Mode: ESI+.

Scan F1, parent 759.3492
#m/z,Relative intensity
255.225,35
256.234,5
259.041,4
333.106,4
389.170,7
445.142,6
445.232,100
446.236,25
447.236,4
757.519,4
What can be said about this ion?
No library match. Ranked ion formulas (unconfirmed): C40H56O12P+ (78% of fragment height). RT = 6.8 min

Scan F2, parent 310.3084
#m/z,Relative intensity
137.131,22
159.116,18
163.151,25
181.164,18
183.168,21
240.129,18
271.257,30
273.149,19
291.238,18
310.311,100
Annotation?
Ion formula probably C20H40NO+. A better scan would help confirm this. RT = 7.8 min

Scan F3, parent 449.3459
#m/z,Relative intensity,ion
227.117,2,
255.229,100,C16H31O2+
256.230,14,
257.233,2,
447.272,26,
449.342,6,C24H49O7+ (precursor)
Identity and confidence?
Ion C24H49O7+, likely [M+H]+ of C24H48O7; structure open. Likely class: Fatty Acyls. RT = 7.0 min.
Structure candidates for C24H48O7 [M+H]+, most likely first: CCCCCCCCCCCCCC(=O)OCCOCCOCCOCCOCCO, p=46%; other, p=54%

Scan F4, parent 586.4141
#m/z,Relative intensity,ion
89.058,7,C4H9O2+
125.098,9,
199.167,100,C12H23O2+
200.171,31,
569.344,8,
569.389,40,C28H57O11+
570.365,7,
583.326,10,
584.318,7,
586.413,81,C28H60NO11+ (precursor)
Which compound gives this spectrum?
[M+NH4]+ of C28H56O11; best candidate, uncertain: CCCCCCCCCC(=O)OCCOCCOCCOCCOCCOCCOCCOCCOCCO. Likely class: Fatty Acyls. A better scan would help confirm this. RT = 5.6 min.
Structure candidates for C28H56O11 [M+NH4]+, most likely first: CCCCCCCCCC(=O)OCCOCCOCCOCCOCCOCCOCCOCCOCCO, p=66%; other, p=34%

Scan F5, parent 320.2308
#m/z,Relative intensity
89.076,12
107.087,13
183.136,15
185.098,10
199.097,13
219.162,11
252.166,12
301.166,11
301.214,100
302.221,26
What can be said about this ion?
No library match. Ranked ion formulas (unconfirmed): C18H30N3O2+ (39% of fragment height). Neutral losses: H2O to 302.221. RT = 5.9 min

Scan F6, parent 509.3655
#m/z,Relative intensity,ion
133.086,4,C6H13O3+
177.116,2,
227.136,4,
227.199,100,C14H27O2+
228.160,3,
228.204,15,
507.321,5,
509.359,12,
What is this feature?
Ion C26H53O9+, likely [M+H]+ of C26H52O9; structure open. RT = 6.3 min.
Structure candidates for C26H52O9 [M+H]+, most likely first: CCCCCCCCCCCC(=O)OCCOCCOCCOCCOCCOCCOCCO, p=46%; other, p=54%

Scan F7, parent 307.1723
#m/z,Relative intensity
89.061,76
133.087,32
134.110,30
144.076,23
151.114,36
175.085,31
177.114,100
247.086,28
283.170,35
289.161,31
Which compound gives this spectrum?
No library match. Formula: undetermined. Neutral losses: H2O to 289.161. Small ions: 89.061 C4H9O2+. Possible markers: 89.061 (polyethylene glycol unit). RT = 2.9 min

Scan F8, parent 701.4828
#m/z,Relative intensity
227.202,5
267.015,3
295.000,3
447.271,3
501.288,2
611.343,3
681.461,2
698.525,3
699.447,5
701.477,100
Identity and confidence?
Ion formula probably C36H70NaO11+. This ion alone may not settle the call. RT = 8.3 min

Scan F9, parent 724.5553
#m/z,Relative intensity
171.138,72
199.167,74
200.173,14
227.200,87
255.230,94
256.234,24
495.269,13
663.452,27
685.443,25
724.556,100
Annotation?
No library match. Ranked ion formulas (unconfirmed): C38H78NO11+ (59% of fragment height). RT = 8.6 min

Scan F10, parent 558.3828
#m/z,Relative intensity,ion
89.062,7,
171.108,12,
171.138,100,C10H19O2+
172.138,8,
181.130,9,
233.076,8,
523.289,8,
541.312,7,
541.349,9,
558.385,39,C26H56NO11+ (precursor)
What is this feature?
[M+NH4]+ of C26H52O11; best candidate, uncertain: CCCCCCCC(=O)OCCOCCOCCOCCOCCOCCOCCOCCOCCO. A better scan would help confirm this. RT = 5.0 min.
Structure candidates for C26H52O11 [M+NH4]+, most likely first: CCCCCCCC(=O)OCCOCCOCCOCCOCCOCCOCCOCCOCCO, p=68%; CCCCC(CC)C(=O)OCCOCCOCCOCCOCCOCCOCCOCCOCCO, p=5%; other, p=27%

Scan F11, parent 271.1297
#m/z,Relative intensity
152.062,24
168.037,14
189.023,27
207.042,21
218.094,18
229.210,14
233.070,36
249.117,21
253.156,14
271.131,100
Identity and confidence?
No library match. Formula: undetermined. RT = 2.7 min

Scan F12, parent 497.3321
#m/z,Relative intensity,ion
171.137,100,C10H19O2+
172.109,5,
172.132,7,
196.124,9,
221.128,8,
233.064,11,C9H13O7+
239.145,6,C17H19O+
261.114,6,C15H17O4+
337.104,7,
495.324,12,
Identity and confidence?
Ion formula probably C24H49O10+. This ion alone may not settle the call. RT = 5.0 min

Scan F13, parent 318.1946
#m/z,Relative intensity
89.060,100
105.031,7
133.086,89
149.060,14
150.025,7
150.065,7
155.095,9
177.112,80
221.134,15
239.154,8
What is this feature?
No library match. Formula: undetermined. Small ions: 89.060 C4H9O2+. Possible markers: 89.060 (polyethylene glycol unit). RT = 3.0 min

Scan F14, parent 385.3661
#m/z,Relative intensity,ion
95.086,27,C7H11+
135.116,24,C10H15+
171.142,35,
209.191,31,C14H25O+
227.202,24,C14H27O2+
237.221,25,
265.249,32,
331.341,42,
349.344,100,C24H45O+
367.358,79,C24H47O2+
Identity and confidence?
Ion formula probably C24H49O3+. RT = 8.1 min

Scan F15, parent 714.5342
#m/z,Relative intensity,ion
133.086,5,C6H13O3+
255.229,3,
283.261,100,C18H35O2+
284.262,22,
285.262,2,
365.134,5,
653.472,5,
696.430,2,
697.506,7,C36H73O12+
714.532,49,C36H76NO12+ (precursor)
What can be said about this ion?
[M+NH4]+ of C36H72O12; a weak lead is CCCCCCCCCCCCCCCC(=O)OCCOCCOCCOCCOCCOCCOCCOCCOCCOCCO or something close to it. Likely class: Fatty Acyls. RT = 7.5 min.
Structure candidates for C36H72O12 [M+NH4]+, most likely first: CCCCCCCCCCCCCCCC(=O)OCCOCCOCCOCCOCCOCCOCCOCCOCCOCCO, p=70%; other, p=30%

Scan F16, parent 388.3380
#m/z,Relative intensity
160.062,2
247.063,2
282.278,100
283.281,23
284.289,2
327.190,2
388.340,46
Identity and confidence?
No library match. Ranked ion formulas (unconfirmed): C22H46NO4+ (34% of fragment height). RT = 6.7 min

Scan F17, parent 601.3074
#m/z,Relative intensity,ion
147.082,10,C10H11O+
179.063,12,
259.033,10,
315.091,22,
316.101,11,
365.135,16,
501.262,15,
545.243,12,C24H43NaO10P+
599.440,13,
601.310,100,C28H51NaO10P+ (precursor)
Identity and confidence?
Ion C28H51NaO10P+, likely [M+Na]+ of C28H51O10P; structure open. A better scan would help confirm this. RT = 7.5 min

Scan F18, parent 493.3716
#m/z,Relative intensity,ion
91.062,7,
177.114,8,C8H17O4+
255.230,100,C16H31O2+
256.235,24,
257.233,5,
295.233,8,
301.207,5,
387.326,5,
491.287,18,
493.365,13,
Best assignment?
Ion formula probably C26H53O8+. A better scan would help confirm this. RT = 7.0 min.
Structure candidates for C26H52O8 [M+H]+, most likely first: CCCCCCCCCCCCCC(=O)OCCOCCOCCOCCOCCOCCO, p=12%; other, p=88%

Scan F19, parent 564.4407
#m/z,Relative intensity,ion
171.137,100,C10H19O2+
172.139,9,
200.162,8,C11H22NO2+
227.198,78,C14H27O2+
228.205,24,
233.176,7,C12H25O4+
313.285,7,
410.367,7,
547.423,9,C30H59O8+
564.445,43,C30H62NO8+ (precursor)
What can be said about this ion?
[M+NH4]+ of C30H58O8; a weak lead is CCCCCCCCCCCC(=O)OCCOCCOCCOCCOCCOC(=O)CCCCCCC or something close to it. A better scan would help confirm this. RT = 8.3 min.
Structure candidates for C30H58O8 [M+NH4]+, most likely first: CCCCCCCCCCCC(=O)OCCOCCOCCOCCOCCOC(=O)CCCCCCC, p=60%; CCCCCCCCCCCC(=O)OCCOCCOCCOCCOCCOC(=O)C(CC)CCCC, p=6%; other, p=34%

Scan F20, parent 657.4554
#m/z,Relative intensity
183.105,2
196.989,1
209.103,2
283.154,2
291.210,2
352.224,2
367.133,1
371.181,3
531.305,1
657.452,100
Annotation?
Ion formula probably C34H66NaO10+. This ion alone may not settle the call. RT = 8.3 min

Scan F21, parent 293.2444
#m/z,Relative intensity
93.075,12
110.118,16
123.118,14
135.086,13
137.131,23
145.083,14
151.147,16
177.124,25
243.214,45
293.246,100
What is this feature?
Ion formula probably C19H33O2+. A better scan would help confirm this. RT = 6.8 min

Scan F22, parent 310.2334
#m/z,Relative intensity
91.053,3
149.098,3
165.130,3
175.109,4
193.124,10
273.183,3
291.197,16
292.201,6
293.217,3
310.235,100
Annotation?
The ion is C16H33NNaO3+. This ion alone may not settle the call. RT = 5.3 min

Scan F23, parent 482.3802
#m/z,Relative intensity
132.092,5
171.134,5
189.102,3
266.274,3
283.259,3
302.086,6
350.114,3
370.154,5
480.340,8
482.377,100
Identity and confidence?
The ion is C26H53NNaO5+. This ion alone may not settle the call. RT = 7.4 min

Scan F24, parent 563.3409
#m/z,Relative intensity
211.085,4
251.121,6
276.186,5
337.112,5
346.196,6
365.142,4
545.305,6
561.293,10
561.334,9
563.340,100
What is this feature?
Ion formula probably C26H52NaO11+. This ion alone may not settle the call. RT = 5.0 min

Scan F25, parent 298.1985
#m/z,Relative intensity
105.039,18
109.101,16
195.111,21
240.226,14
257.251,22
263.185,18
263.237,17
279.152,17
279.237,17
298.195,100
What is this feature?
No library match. Formula: undetermined. RT = 3.9 min

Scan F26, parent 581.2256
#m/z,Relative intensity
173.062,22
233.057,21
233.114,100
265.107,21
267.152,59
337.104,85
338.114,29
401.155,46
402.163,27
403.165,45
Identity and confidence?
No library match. Ranked ion formulas (unconfirmed): C26H37N4O9S+ (100% of fragment height). RT = 2.8 min

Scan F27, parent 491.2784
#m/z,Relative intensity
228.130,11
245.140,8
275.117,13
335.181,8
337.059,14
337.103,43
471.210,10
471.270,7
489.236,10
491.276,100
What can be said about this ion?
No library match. Formula: undetermined. Neutral losses: HF to 471.270. RT = 4.3 min

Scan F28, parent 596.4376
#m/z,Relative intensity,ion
133.092,15,
171.137,100,C10H19O2+
172.139,18,
199.146,13,
227.191,13,
247.168,12,C16H23O2+
249.126,10,C18H17O+
255.228,16,
337.083,15,
596.437,45,C30H62NO10+ (precursor)
Which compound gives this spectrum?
Ion C30H62NO10+, likely [M+NH4]+ of C30H58O10; structure open. A better scan would help confirm this. RT = 7.3 min.
Structure candidates for C30H58O10 [M+NH4]+, most likely first: CCCCCCCC(=O)OCCOCCOCCOCCOCCOCCOCCOC(=O)CCCCCCC, p=42%; CCCCCCCCCC(=O)OCCOCCOCCOCCOCCOCCOCCOC(=O)CCCCC, p=18%; CCCCCCCC(=O)OCCOCCOCCOCCOCCOCCOCCOC(=O)C(CC)CCCC, p=3%; other, p=37%

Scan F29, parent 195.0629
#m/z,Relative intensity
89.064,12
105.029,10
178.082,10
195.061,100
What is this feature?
Ion formula probably C8H12NaO4+. RT = 1.7 min

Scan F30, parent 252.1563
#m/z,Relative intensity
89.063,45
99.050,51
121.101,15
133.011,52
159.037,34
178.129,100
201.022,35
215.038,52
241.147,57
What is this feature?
Ion formula probably C12H23NNaO3+. This ion alone may not settle the call. RT = 2.8 min

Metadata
Source given for the study: environmental samples
Instrument: maXis
Method: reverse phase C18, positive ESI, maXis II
Material: soil swab near human cadaver
Setting: temperate forest facility
Treatment: cadaver decomposition
Project: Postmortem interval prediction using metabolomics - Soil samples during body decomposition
